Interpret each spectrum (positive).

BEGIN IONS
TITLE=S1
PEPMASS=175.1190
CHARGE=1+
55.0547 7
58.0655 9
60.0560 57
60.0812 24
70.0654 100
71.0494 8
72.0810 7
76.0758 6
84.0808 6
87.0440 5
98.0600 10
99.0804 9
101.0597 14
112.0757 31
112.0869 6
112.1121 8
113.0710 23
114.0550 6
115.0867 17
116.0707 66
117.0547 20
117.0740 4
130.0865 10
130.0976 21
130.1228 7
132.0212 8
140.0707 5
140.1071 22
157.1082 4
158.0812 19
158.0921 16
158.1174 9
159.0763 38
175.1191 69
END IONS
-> [M+H]+ of C6H14N4O2, probably Arginine, NC(N)=NCCCC(N)C(=O)O. Likely class: Carboxylic acids and derivatives. It comes off at 14 s.
Peak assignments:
55.0547 = C4H7+
58.0655 = C3H8N+
60.0812 = C3H10N+
70.0654 = C4H8N+
71.0494 = C4H7O+
72.0810 = C4H10N+
76.0758 = C3H10NO+ loss of C3H5N3O
84.0808 = C5H10N+ loss of CH5N3O2
87.0440 = C4H7O2+ loss of C2H8N4
98.0600 = C5H8NO+ loss of CH7N3O
112.0869 = C5H10N3+ loss of CH5NO2
113.0710 = C5H9N2O+ loss of CH6N2O
114.0550 = C5H8NO2+ loss of CH7N3
115.0867 = C5H11N2O+ loss of CH4N2O
116.0707 = C5H10NO2+ (piece *CCCC(N)C(=O)O)
130.0976 = C5H12N3O+ loss of CH3NO
157.1082 = C6H13N4O+ loss of H2O
158.0921 = C6H12N3O2+ loss of NH3
175.1191 = C6H15N4O2+ (precursor)
Possible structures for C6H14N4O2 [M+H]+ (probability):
Arginine, NC(N)=NCCCC(N)C(=O)O: 0.88
other: 0.12

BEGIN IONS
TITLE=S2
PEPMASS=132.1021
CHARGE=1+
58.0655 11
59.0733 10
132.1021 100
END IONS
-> Ion formula C6H14NO2+; adduct and structure open. It comes off at 14 s.
Peak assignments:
58.0655 = C3H8N+ loss of C3H6O2
132.1021 = C6H14NO2+ (precursor)

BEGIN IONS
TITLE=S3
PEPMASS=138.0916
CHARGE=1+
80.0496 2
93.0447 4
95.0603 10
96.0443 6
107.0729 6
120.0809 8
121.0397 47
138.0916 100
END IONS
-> Likely formula C8H11NO ([M+H]+, ion C8H12NO+). It comes off at 15 s.

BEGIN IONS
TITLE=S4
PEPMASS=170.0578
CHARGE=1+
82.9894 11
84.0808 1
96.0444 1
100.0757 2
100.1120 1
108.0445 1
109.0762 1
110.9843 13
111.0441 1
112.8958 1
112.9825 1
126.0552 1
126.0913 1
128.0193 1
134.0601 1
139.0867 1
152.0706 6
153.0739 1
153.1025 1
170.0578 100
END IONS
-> [M+K]+ of C6H13NO2; a weak lead is Beta-alanine betaine, C[N+](C)(C)CCC(=O)[O-] or something close to it. Another ion of the same compound would help confirm this. It comes off at 15 s.
Peak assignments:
82.9894 = C2H4KO+ loss of C4H9NO
84.0808 = C5H10N+ loss of CH3KO2
100.0757 = C5H10NO+ loss of CH3KO
110.9843 = C3H4KO2+ loss of C3H9N
170.0578 = C6H13KNO2+ (precursor)

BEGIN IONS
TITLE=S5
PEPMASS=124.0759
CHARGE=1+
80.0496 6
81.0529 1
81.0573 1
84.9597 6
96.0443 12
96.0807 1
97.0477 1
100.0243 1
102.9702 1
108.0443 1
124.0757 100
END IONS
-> Likely formula C7H9NO ([M+H]+, ion C7H10NO+). It comes off at 16 s.
Peak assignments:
80.0496 = C5H6N+ loss of C2H4O
96.0443 = C5H6NO+ loss of C2H4
96.0807 = C6H10N+ loss of CO
108.0443 = C6H6NO+ loss of CH4
124.0757 = C7H10NO+ (precursor)

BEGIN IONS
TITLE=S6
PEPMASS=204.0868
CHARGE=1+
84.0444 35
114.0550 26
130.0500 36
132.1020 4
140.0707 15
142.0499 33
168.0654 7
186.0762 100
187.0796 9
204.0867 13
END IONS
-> Likely formula C8H13NO5 ([M+H]+, ion C8H14NO5+). Likely class: Carboxylic acids and derivatives. It comes off at 16 s.
Peak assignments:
84.0444 = C4H6NO+
114.0550 = C5H8NO2+ loss of C3H6O3
130.0500 = C5H8NO3+ loss of C3H6O2
132.1020 = C6H14NO2+ loss of C2O3
140.0707 = C7H10NO2+ loss of CH2O2 + H2O
142.0499 = C6H8NO3+ loss of C2H6O2
168.0654 = C8H10NO3+ loss of 2 H2O
186.0762 = C8H12NO4+ loss of H2O
204.0867 = C8H14NO5+ (precursor)

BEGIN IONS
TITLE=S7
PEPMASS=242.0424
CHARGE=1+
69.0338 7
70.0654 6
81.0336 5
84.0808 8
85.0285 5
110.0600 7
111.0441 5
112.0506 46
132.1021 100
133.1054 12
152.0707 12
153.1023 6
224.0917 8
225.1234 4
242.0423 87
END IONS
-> Ion formula C8H13KNO5+; adduct and structure open. Another ion of the same compound would help confirm this. It comes off at 16 s.

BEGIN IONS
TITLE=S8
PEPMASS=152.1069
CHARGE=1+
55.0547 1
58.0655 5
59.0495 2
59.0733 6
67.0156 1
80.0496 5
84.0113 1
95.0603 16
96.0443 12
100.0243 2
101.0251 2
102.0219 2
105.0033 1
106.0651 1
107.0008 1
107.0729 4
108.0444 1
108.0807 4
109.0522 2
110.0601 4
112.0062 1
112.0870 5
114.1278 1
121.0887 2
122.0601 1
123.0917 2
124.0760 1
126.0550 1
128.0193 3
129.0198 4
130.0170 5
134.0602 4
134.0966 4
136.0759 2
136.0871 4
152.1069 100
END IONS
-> Likely formula C9H13NO ([M+H]+, ion C9H14NO+). It comes off at 17 s.
Peak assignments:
55.0547 = C4H7+ loss of C5H7NO
58.0655 = C3H8N+ loss of C6H6O
59.0495 = C3H7O+ loss of C6H7N
80.0496 = C5H6N+ loss of C4H8O
96.0443 = C5H6NO+ loss of C4H8
106.0651 = C7H8N+ loss of C2H6O
107.0729 = C7H9N+•
108.0444 = C6H6NO+ loss of C3H8
108.0807 = C7H10N+ loss of C2H4O
109.0522 = C6H7NO+•
110.0601 = C6H8NO+ loss of C3H6
121.0887 = C8H11N+•
122.0601 = C7H8NO+ loss of C2H6
124.0760 = C7H10NO+ loss of C2H4
134.0966 = C9H12N+ loss of H2O
136.0759 = C8H10NO+ loss of CH4
152.1069 = C9H14NO+ (precursor)

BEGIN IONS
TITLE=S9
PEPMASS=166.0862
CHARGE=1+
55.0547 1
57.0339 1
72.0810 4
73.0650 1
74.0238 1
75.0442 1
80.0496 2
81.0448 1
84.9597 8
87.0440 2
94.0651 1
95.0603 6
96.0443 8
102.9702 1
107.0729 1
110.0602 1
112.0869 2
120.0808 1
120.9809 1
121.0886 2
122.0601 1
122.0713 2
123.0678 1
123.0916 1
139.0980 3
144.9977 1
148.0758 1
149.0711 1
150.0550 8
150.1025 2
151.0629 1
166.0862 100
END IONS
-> Likely formula C9H11NO2 ([M+H]+, ion C9H12NO2+). It comes off at 18 s.
Peak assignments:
55.0547 = C4H7+
57.0339 = C3H5O+
73.0650 = C4H9O+ loss of C5H3NO
74.0238 = C2H4NO2+ loss of C7H8
75.0442 = C3H7O2+ loss of C6H5N
80.0496 = C5H6N+ loss of C4H6O2
87.0440 = C4H7O2+ loss of C5H5N
94.0651 = C6H8N+ loss of C3H4O2
96.0443 = C5H6NO+ loss of C4H6O
107.0729 = C7H9N+•
110.0602 = C6H8NO+ loss of C3H4O
120.0808 = C8H10N+ loss of CH2O2
121.0886 = C8H11N+•
122.0601 = C7H8NO+ loss of C2H4O
123.0678 = C7H9NO+•
148.0758 = C9H10NO+ loss of H2O
150.0550 = C8H8NO2+ loss of CH4
151.0629 = C8H9NO2+•
166.0862 = C9H12NO2+ (precursor)
Possible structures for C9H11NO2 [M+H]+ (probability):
4-(Dimethylamino)benzoic acid, CN(C)c1ccc(C(=O)O)cc1: 0.22
other: 0.78

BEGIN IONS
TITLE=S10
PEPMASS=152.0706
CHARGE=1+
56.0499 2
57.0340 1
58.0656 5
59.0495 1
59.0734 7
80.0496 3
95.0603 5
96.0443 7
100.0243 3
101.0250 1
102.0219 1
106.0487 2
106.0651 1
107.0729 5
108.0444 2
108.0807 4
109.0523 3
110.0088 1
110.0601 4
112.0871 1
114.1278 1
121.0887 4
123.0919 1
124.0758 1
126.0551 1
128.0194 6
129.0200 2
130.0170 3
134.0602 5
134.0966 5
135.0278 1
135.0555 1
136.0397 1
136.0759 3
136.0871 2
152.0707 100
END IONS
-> Likely formula C8H9NO2 ([M+H]+, ion C8H10NO2+). It comes off at 18 s.

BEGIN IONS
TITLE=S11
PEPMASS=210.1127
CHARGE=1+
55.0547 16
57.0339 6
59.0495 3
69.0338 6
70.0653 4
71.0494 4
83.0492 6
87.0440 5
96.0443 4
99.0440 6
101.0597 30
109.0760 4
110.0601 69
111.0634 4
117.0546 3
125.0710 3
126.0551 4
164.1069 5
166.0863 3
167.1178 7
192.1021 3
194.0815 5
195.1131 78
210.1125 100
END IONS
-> Likely formula C11H15NO3 ([M+H]+, ion C11H16NO3+). It comes off at 19 s.
Peak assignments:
55.0547 = C4H7+
57.0339 = C3H5O+
59.0495 = C3H7O+
69.0338 = C4H5O+
70.0653 = C4H8N+
71.0494 = C4H7O+
83.0492 = C5H7O+
87.0440 = C4H7O2+
96.0443 = C5H6NO+
99.0440 = C5H7O2+
101.0597 = C5H9O2+
110.0601 = C6H8NO+
117.0546 = C5H9O3+ loss of C6H7N
126.0551 = C6H8NO2+ loss of C5H8O
164.1069 = C10H14NO+ loss of CH2O2
166.0863 = C9H12NO2+ loss of C2H4O
192.1021 = C11H14NO2+ loss of H2O
194.0815 = C10H12NO3+ loss of CH4
210.1125 = C11H16NO3+ (precursor)

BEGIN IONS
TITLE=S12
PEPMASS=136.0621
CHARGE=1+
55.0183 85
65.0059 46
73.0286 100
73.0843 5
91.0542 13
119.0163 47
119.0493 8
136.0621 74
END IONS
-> Ion formula probably C5H6N5+. Some main peaks are unassigned, so the spectrum may be mixed. It comes off at 19 s.

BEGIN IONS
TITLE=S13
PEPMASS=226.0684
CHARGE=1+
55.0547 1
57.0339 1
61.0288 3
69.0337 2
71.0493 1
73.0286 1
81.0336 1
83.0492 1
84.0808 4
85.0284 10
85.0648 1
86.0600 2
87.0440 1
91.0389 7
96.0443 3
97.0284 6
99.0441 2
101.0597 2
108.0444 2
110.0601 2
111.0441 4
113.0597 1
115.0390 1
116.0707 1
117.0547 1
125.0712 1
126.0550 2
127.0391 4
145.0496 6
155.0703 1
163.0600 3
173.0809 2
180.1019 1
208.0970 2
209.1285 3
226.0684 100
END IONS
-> Ion formula probably C8H13NNaO5+. This scan alone may not settle the call. It comes off at 19 s.
Peak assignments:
55.0547 = C4H7+
57.0339 = C3H5O+
61.0288 = C2H5O2+
69.0337 = C4H5O+
71.0493 = C4H7O+
73.0286 = C3H5O2+
81.0336 = C5H5O+
83.0492 = C5H7O+
84.0808 = C5H10N+
85.0284 = C4H5O2+
85.0648 = C5H9O+
86.0600 = C4H8NO+
87.0440 = C4H7O2+
91.0389 = C3H7O3+
96.0443 = C5H6NO+
97.0284 = C5H5O2+
99.0441 = C5H7O2+
101.0597 = C5H9O2+
108.0444 = C6H6NO+
110.0601 = C6H8NO+
111.0441 = C6H7O2+
113.0597 = C6H9O2+
115.0390 = C5H7O3+
116.0707 = C5H10NO2+
117.0547 = C5H9O3+
126.0550 = C6H8NO2+
127.0391 = C6H7O3+ loss of C2H6NNaO2
145.0496 = C6H9O4+ loss of C2H4NNaO
155.0703 = C8H11O3+ loss of H2NNaO2
163.0600 = C6H11O5+ loss of C2H2NNa
173.0809 = C8H13O4+ loss of NNaO
226.0684 = C8H13NNaO5+ (precursor)

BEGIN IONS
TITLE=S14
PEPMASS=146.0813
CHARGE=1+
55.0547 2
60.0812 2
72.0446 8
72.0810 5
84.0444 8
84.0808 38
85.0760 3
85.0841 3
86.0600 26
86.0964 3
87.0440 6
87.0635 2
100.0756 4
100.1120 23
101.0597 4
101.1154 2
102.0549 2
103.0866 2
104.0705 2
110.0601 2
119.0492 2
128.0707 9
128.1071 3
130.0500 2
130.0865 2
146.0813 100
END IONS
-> Likely formula C6H11NO3 ([M+H]+, ion C6H12NO3+). It comes off at 20 s.
Peak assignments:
55.0547 = C4H7+ loss of C2H5NO3
60.0812 = C3H10N+ loss of C3H2O3
72.0446 = C3H6NO+ loss of C3H6O2
72.0810 = C4H10N+ loss of C2H2O3
84.0444 = C4H6NO+ loss of C2H6O2
84.0808 = C5H10N+ loss of CH2O3
86.0600 = C4H8NO+ loss of C2H4O2
87.0440 = C4H7O2+ loss of C2H5NO
100.0756 = C5H10NO+ loss of CH2O2
101.0597 = C5H9O2+ loss of CH3NO
102.0549 = C4H8NO2+ loss of C2H4O
104.0705 = C4H10NO2+ loss of C2H2O
110.0601 = C6H8NO+ loss of 2 H2O
128.0707 = C6H10NO2+ loss of H2O
130.0500 = C5H8NO3+ loss of CH4
146.0813 = C6H12NO3+ (precursor)

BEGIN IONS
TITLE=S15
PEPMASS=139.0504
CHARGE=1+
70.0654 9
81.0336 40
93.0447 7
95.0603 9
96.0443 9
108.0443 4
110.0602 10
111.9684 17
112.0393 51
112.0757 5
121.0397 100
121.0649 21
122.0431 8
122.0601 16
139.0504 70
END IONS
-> Likely formula C6H6N2O2 ([M+H]+, ion C6H7N2O2+). This scan alone may not settle the call. It comes off at 20 s.
Peak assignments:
81.0336 = C5H5O+ loss of CH2N2O
93.0447 = C5H5N2+ loss of CH2O2
95.0603 = C5H7N2+ loss of CO2
96.0443 = C5H6NO+ loss of HNCO
112.0393 = C5H6NO2+ loss of HCN
121.0397 = C6H5N2O+ loss of H2O
139.0504 = C6H7N2O2+ (precursor)
Possible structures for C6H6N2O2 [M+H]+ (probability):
2-aminonicotinic acid, Nc1ncccc1C(=O)O: 0.07
Urocanic acid, O=C(O)C=Cc1cnc[nH]1: 0.06
other: 0.87

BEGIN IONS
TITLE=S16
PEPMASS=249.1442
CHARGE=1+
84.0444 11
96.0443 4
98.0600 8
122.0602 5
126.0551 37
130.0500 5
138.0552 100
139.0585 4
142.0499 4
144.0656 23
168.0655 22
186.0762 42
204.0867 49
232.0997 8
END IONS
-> Ion formula probably C10H21N2O5+. It comes off at 21 s.
Peak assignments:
84.0444 = C4H6NO+
96.0443 = C5H6NO+
98.0600 = C5H8NO+
122.0602 = C7H8NO+
126.0551 = C6H8NO2+
130.0500 = C5H8NO3+
138.0552 = C7H8NO2+
144.0656 = C6H10NO3+
168.0655 = C8H10NO3+ loss of C2H11NO2
186.0762 = C8H12NO4+ loss of C2H9NO
204.0867 = C8H14NO5+ loss of C2H7N
Possible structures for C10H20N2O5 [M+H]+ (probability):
CCNC1OC(CO)C(O)C(O)C1NC(C)=O: 0.14
other: 0.86

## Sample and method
Source: Homo sapiens
Instrument: Q Exactive
Sample: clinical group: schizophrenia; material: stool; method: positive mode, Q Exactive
Study: Schizophrenia and aging study
